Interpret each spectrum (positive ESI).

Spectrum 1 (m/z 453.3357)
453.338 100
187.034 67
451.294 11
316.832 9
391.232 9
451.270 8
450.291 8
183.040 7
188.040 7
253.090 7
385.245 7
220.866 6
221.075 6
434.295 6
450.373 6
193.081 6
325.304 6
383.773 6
Best ion formula, uncertain: C30H45O3+. It comes off at 776 s.

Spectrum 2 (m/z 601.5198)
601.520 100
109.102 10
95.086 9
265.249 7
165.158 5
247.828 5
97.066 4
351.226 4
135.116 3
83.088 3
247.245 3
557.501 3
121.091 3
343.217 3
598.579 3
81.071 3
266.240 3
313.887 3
Best ion formula, uncertain: C39H69O4+. It comes off at 793 s.

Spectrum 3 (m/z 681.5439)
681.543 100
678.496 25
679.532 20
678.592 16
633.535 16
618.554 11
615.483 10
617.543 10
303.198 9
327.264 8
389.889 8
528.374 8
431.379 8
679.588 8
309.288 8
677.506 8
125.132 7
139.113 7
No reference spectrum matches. Formula: undetermined. Small ions: 125.132 C9H17+. It comes off at 789 s.

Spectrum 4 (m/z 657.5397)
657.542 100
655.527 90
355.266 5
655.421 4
Best ion formula, uncertain: C40H74NaO5+. This scan alone may not settle the call. It comes off at 796 s.

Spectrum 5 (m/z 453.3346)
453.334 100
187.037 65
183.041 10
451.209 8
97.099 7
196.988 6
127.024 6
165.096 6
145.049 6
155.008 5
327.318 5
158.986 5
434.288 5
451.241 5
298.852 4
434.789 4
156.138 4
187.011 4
Best ion formula, uncertain: C30H45O3+. This scan alone may not settle the call. It comes off at 777 s.

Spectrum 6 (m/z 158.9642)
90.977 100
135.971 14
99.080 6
Reads as salt cluster ion (C2H2O4Na3+). This scan alone may not settle the call. Estimated probability 0.95. It comes off at 800 s.

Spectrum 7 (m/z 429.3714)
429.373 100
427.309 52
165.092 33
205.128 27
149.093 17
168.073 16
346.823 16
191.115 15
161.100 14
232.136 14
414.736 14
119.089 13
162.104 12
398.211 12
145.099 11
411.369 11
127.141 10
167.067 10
The ion is C29H49O2+. This scan alone may not settle the call. Some main peaks are unassigned, so the spectrum may be mixed. It comes off at 775 s.

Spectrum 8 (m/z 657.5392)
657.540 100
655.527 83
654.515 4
Best ion formula, uncertain: C40H74NaO5+. This scan alone may not settle the call. It comes off at 801 s.

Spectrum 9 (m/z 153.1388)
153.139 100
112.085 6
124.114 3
Best ion formula, uncertain: C9H17N2+. This scan alone may not settle the call. It comes off at 777 s.

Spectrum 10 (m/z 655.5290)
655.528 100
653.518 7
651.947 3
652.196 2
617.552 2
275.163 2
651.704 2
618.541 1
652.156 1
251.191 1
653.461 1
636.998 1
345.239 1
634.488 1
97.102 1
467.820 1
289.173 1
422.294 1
Best ion formula, uncertain: C42H71O5+. This scan alone may not settle the call. It comes off at 777 s.

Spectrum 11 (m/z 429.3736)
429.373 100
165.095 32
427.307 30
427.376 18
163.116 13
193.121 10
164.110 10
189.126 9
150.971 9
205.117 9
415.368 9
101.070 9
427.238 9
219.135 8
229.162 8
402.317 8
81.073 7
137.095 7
The ion is C29H49O2+. This scan alone may not settle the call. It comes off at 777 s.

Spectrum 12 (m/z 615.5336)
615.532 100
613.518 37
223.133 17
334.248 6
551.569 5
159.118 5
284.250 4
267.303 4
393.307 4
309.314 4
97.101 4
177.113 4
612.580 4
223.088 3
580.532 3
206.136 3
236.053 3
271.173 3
Best ion formula, uncertain: C40H71O4+. This scan alone may not settle the call. It comes off at 801 s.

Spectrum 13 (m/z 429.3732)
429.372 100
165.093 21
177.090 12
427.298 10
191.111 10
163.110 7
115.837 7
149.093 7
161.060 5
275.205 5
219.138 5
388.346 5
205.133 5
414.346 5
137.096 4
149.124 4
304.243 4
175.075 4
The ion is C29H49O2+. This scan alone may not settle the call. It comes off at 778 s.

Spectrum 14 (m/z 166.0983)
166.096 100 C8H12N3O+ (precursor)
124.086 53 C6H10N3+
136.083 9
111.094 8
136.038 8
120.963 7
149.083 7
121.076 5 C7H9N2+
Likely formula C8H11N3O ([M+H]+, ion C8H12N3O+). This scan alone may not settle the call. Estimated probability 0.75. It comes off at 777 s.

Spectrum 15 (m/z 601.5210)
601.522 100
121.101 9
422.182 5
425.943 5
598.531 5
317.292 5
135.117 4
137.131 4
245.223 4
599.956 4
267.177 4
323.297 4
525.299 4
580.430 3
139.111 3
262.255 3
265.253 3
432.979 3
Best ion formula, uncertain: C39H69O4+. This scan alone may not settle the call. It comes off at 791 s.

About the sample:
Organism or sample type: Mus musculus
Mass spectrometer: maXis
Preparation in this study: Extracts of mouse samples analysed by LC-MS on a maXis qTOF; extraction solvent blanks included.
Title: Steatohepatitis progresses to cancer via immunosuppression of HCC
